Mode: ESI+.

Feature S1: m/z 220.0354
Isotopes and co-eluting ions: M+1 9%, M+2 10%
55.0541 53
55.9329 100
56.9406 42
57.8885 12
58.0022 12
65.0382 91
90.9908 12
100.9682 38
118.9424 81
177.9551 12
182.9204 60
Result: Likely inorganic or metal-containing ion. (p = 0.65). Elutes at 1801 s. Collision energy 20.

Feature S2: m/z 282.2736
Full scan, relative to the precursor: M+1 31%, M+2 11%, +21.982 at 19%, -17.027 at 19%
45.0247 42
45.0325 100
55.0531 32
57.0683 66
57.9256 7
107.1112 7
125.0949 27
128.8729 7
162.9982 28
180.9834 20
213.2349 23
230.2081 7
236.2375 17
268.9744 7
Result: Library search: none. No formula scored well. Low-mass fragments fit 57.0683 C4H9+, 55.0531 C4H7+, 45.0325 C2H5O+. Elutes at 1800 s. Collision energy 20.

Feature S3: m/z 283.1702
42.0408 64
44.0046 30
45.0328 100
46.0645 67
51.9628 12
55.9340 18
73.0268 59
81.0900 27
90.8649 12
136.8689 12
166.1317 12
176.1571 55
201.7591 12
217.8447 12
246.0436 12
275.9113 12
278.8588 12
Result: Ion formula C12H27O7+; adduct and structure open. A better scan would help confirm this. Some main peaks are unassigned, so the spectrum may be mixed. The spectrum may be mixed. Elutes at 1801 s. Collision energy 20.

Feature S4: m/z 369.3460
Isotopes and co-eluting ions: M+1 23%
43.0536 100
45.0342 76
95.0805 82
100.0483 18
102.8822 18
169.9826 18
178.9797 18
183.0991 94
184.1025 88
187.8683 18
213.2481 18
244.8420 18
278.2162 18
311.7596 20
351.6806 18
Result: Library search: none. No formula scored well. Low-mass fragments fit 100.0483 C3H6N3O+, 45.0342 C2H5O+, 43.0536 C3H7+. Elutes at 1800 s. Collision energy 20.

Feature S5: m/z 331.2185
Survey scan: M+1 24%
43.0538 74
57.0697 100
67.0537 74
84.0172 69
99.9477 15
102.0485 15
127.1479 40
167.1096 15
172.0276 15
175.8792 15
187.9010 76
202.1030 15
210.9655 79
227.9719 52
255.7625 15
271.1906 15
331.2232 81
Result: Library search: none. No formula scored well. Low-mass fragments fit 127.1479 C9H19+, 57.0697 C4H9+, 43.0538 C3H7+. Elutes at 1800 s. Collision energy 20.

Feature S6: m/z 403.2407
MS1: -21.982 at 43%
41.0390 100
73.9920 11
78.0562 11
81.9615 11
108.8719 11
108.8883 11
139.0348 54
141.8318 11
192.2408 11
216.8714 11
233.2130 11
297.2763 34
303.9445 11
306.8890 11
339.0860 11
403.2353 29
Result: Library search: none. No formula scored well. Low-mass fragments fit 78.0562 C2H8NO2+, 41.0390 C3H5+. Elutes at 1800 s. Collision energy 20.

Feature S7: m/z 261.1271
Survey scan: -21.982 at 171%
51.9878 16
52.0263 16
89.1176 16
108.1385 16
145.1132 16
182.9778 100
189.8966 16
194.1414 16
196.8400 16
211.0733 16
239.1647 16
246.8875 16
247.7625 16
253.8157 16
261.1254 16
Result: Ion formula probably C10H22NaO6+. Another ion of the same compound would help confirm this. Some main peaks are unassigned, so the spectrum may be mixed. Elutes at 1802 s. Collision energy 20.

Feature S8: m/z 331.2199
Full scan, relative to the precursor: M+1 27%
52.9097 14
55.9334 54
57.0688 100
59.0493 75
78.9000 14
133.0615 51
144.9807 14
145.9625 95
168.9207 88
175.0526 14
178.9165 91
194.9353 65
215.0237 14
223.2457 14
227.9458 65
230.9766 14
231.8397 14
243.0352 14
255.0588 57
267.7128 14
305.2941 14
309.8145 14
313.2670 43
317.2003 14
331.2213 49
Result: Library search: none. No formula scored well. Low-mass fragments fit 59.0493 C3H7O+, 57.0688 C4H9+. Elutes at 1802 s. Collision energy 20.

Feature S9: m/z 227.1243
47.9119 25
53.0377 100 C4H5+
75.9461 25
89.0523 25
107.0592 25
Result: Ion formula probably C12H19O4+. A better scan would help confirm this. (p = 0.85). Elutes at 1801 s. Collision energy 20.
Ranked candidates for C12H18O4 [M+H]+: 0.04 (5-acetyloxy-2,2-dimethylpent-3-ynyl) propanoate, CCC(=O)OCC(C)(C)C#CCOC(C)=O | 0.03 2-(cyclohexa-1,5-dien-1-ylmethoxy)oxane-3,5-diol, OC1COC(OCC2=CCCC=C2)C(O)C1 | 0.03 (5-acetyloxy-2-bicyclo[2.2.1]heptanyl) propanoate, CCC(=O)OC1CC2CC1CC2OC(C)=O | 0.90 something else

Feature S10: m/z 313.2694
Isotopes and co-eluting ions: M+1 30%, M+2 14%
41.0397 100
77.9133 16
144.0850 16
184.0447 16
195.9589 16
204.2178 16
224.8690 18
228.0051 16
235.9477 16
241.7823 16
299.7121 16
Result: Ion formula C19H37O3+; adduct and structure open. A better scan would help confirm this. Some main peaks are unassigned, so the spectrum may be mixed. Elutes at 1801 s. Collision energy 20.

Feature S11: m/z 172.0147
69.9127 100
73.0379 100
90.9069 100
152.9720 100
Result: Likely inorganic or metal-containing ion. (p = 0.65). Elutes at 1800 s. Collision energy 20.

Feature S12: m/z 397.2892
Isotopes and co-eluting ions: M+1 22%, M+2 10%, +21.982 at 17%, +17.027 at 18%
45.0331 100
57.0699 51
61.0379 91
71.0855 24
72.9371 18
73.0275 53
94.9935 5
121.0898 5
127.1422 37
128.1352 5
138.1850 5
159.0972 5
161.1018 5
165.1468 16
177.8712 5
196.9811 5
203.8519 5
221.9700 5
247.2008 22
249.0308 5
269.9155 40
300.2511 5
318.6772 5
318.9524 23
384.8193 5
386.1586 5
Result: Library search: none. No formula scored well. Low-mass fragments fit 73.0275 C3H5O2+, 71.0855 C5H11+, 57.0699 C4H9+, 45.0331 C2H5O+. Elutes at 1802 s. Collision energy 20.

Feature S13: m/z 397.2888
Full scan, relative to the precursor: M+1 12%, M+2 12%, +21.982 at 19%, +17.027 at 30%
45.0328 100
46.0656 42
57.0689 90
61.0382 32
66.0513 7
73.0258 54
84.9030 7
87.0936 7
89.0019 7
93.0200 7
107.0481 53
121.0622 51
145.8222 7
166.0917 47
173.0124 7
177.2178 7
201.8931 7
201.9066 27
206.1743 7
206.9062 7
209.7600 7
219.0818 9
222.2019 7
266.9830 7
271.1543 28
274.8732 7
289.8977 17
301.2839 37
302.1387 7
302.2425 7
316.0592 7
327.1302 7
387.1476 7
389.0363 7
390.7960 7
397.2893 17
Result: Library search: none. No formula scored well. Low-mass fragments fit 57.0689 C4H9+, 46.0656 C2H8N+, 45.0328 C2H5O+. Elutes at 1801 s. Collision energy 20.

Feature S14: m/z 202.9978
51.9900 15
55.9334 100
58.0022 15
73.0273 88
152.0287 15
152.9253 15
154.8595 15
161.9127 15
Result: Likely inorganic or metal-containing ion. A better scan would help confirm this. (p = 0.71). Elutes at 1801 s. Collision energy 20.

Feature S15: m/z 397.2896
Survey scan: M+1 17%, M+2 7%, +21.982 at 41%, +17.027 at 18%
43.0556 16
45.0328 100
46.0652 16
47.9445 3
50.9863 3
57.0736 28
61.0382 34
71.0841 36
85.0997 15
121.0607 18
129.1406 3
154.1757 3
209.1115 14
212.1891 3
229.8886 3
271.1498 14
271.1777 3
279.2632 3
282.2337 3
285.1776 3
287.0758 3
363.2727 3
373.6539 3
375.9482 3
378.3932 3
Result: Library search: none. No formula scored well. Low-mass fragments fit 85.0997 C6H13+, 71.0841 C5H11+, 46.0652 C2H8N+, 45.0328 C2H5O+, 43.0556 C3H7+. Elutes at 1800 s. Collision energy 20.

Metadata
Organism or sample type: Homo sapiens
MS platform: Bruker TIMS tof MS
Extract: untreated raw urine
Material: urine
This injection: chromatography: Reversed phase; Bruker Intensity Solo 1.8 C18-2 (2.1 × 100 mm 1.8 μm 90 Å); factor: Metabolite peak Area
Title: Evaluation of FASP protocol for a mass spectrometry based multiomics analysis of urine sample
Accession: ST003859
